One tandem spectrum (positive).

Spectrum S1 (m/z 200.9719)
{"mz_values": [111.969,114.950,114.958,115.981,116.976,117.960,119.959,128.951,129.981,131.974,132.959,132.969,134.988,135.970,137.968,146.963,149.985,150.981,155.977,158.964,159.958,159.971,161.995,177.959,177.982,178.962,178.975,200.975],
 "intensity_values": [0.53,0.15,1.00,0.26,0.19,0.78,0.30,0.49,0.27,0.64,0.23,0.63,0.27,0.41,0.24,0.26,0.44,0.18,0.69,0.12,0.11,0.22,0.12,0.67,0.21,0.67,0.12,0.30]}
Reads as inorganic or metal-containing ion. Retention 468 s.

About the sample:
Listed for the study as a whole: Homo sapiens, environmental samples
Acquired on: Orbitrap (Q-Exactive)
Study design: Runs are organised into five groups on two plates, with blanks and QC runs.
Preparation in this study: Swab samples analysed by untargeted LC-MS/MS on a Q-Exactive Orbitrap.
Material: swab
